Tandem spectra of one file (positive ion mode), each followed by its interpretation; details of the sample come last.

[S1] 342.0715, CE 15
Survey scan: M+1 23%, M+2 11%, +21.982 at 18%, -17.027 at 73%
103.0544 20 C8H7+
118.0638 17
128.0486 13 C9H6N+
130.0645 100 C9H8N+
131.0677 9
146.0595 55 C9H8NO+
147.0533 8
148.0762 10 C9H10NO+
156.0669 23
157.0753 42 C10H9N2+
158.0599 35 C10H8NO+
158.0822 7
159.0687 8
175.0838 30
175.0876 62 C10H11N2O+
176.0904 10
190.0310 31
270.9688 6
292.0663 38 C17H12N2OS+•
293.0714 18
325.0436 12
327.0403 6
Call: Ion C17H16N3OS2+, likely [M+H]+ of C17H15N3OS2; structure open. This scan alone may not settle the call. (p = 0.87). It comes off at 232 s.

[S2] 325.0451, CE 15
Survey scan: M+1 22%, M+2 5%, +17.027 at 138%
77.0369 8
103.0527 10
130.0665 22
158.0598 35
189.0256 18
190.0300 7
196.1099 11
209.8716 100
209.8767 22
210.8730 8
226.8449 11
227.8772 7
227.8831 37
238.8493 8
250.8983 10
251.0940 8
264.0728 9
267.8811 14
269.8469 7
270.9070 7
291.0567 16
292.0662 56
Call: Best ion formula, uncertain: C17H13N2OS2+. This ion alone may not settle the call. Much of the strong signal is not assigned to this ion. It comes off at 233 s.

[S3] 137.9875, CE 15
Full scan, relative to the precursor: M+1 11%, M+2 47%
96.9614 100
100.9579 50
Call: Reads as inorganic or metal-containing ion. This scan alone may not settle the call. (p = 0.78). It comes off at 238 s.

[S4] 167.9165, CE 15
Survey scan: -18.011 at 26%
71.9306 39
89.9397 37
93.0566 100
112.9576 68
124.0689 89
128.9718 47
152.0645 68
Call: Reads as inorganic or metal-containing ion. This scan alone may not settle the call. (p = 0.75). It comes off at 242 s.

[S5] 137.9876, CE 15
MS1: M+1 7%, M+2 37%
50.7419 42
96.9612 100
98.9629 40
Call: Reads as inorganic or metal-containing ion. This scan alone may not settle the call. (p = 0.78). It comes off at 253 s.

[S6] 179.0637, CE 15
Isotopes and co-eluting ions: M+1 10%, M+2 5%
86.9716 2
91.0425 4
107.9999 2
123.0147 2
124.0275 5
127.1272 3
135.0138 37 C7H5NS+•
136.0214 100 C7H6NS+ (C2H5N lost)
138.0166 4
138.9651 2
151.8666 4
163.0314 11
164.0390 35
165.0318 2
165.0463 6
166.0392 4
166.9168 2
176.8892 2
177.0463 3
179.0643 71 C9H11N2S+ (precursor)
Call: Ion C9H11N2S+, likely [M+H]+ of C9H10N2S; structure open. This scan alone may not settle the call. (p = 0.79). It comes off at 260 s.
Chance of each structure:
- N,N-dimethyl-1,3-benzothiazol-2-amine, CN(C)c1nc2ccccc2s1 as [M+H]+: 17%
- N,N-dimethyl-1,3-benzothiazol-1-ium-1-amine, CN(C)[s+]1cnc2ccccc21 as [M]+: 5%
- something else: 78%

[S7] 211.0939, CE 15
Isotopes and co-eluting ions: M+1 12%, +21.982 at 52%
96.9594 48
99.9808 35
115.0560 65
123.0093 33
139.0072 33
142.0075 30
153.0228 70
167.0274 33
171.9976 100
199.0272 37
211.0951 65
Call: Best ion formula, uncertain: C9H16NaO4+. Much of the strong signal is not assigned to this ion. It comes off at 267 s.

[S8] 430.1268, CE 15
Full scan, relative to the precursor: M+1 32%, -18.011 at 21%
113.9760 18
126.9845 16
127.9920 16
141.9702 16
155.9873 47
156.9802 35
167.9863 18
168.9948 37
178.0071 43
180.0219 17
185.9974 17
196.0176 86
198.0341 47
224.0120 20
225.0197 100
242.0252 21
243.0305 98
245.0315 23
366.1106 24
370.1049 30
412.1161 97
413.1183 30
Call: Probably not a sample metabolite as such: iron adduct ion, FeC18H30O8+. (p = 0.84). It comes off at 269 s.

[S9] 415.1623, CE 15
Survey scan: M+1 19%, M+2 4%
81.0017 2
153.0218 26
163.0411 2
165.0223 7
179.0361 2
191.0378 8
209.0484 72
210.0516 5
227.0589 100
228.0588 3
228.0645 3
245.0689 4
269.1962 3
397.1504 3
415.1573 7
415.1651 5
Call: Reads as metal adduct ion. (p = 0.53). It comes off at 269 s.

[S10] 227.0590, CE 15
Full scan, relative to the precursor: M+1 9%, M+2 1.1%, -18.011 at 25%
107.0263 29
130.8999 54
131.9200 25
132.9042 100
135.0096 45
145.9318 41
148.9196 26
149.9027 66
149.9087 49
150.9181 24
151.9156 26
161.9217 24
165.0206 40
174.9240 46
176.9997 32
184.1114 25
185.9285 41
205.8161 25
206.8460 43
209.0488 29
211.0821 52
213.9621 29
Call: Best ion formula, uncertain: C8H11N4O2S+. This scan alone may not settle the call. Much of the strong signal is not assigned to this ion. It comes off at 270 s.

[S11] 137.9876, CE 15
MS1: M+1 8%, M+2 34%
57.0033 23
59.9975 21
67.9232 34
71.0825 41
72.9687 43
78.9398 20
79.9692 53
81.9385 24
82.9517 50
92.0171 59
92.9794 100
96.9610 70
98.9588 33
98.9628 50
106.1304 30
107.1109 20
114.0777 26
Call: Reads as inorganic or metal-containing ion. This scan alone may not settle the call. (p = 0.78). It comes off at 272 s.

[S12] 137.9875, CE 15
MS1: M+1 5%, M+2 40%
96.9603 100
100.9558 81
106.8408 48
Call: Reads as inorganic or metal-containing ion. This scan alone may not settle the call. (p = 0.78). It comes off at 281 s.

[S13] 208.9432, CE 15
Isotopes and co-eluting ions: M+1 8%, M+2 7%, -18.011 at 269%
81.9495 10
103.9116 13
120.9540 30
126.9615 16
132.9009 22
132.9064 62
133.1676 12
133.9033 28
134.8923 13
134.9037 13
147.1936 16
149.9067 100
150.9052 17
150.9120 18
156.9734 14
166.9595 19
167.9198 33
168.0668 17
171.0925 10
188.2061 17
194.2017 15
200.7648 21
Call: Reads as inorganic or metal-containing ion. This scan alone may not settle the call. (p = 0.78). It comes off at 286 s.

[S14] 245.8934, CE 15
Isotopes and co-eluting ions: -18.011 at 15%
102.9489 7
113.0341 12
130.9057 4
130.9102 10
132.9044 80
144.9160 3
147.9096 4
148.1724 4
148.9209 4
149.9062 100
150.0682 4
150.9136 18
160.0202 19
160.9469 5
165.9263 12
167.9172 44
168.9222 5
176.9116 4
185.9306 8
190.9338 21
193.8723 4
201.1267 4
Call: Reads as inorganic or metal-containing ion. (p = 0.80). It comes off at 286 s.

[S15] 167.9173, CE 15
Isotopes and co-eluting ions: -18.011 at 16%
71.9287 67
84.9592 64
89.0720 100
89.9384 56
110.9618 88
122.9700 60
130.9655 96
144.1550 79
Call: Reads as inorganic or metal-containing ion. This scan alone may not settle the call. (p = 0.78). It comes off at 287 s.

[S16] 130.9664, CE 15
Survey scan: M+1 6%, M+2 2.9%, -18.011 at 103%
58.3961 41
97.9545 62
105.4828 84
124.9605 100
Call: Reads as inorganic or metal-containing ion. This scan alone may not settle the call. (p = 0.76). It comes off at 287 s.

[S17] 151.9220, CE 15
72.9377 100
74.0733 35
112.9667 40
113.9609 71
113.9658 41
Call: Reads as inorganic or metal-containing ion. This scan alone may not settle the call. (p = 0.77). It comes off at 294 s.

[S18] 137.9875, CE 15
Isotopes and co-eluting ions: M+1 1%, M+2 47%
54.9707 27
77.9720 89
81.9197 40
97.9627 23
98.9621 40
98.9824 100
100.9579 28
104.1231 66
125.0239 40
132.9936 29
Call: Reads as inorganic or metal-containing ion. This scan alone may not settle the call. (p = 0.74). It comes off at 297 s.

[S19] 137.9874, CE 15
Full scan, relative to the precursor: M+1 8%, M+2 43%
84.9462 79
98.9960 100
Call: Reads as inorganic or metal-containing ion. This scan alone may not settle the call. (p = 0.77). It comes off at 307 s.

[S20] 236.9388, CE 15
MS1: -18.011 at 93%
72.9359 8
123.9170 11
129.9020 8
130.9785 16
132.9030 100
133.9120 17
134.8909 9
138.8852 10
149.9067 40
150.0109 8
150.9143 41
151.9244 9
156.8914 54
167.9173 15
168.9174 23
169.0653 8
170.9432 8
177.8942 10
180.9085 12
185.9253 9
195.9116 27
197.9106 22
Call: Reads as inorganic or metal-containing ion. This scan alone may not settle the call. (p = 0.78). It comes off at 310 s.

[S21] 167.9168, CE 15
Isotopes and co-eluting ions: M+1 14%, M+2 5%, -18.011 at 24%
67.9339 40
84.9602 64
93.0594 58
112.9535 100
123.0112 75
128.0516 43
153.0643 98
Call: Reads as inorganic or metal-containing ion. This scan alone may not settle the call. (p = 0.78). It comes off at 311 s.

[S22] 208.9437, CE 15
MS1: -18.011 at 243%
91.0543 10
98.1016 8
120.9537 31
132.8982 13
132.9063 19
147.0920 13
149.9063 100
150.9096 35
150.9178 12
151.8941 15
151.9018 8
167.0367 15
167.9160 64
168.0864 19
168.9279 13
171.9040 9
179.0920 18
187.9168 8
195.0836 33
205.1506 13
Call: Reads as inorganic or metal-containing ion. This scan alone may not settle the call. (p = 0.78). It comes off at 317 s.

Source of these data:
MS platform: Waters SYNAPT G2-S
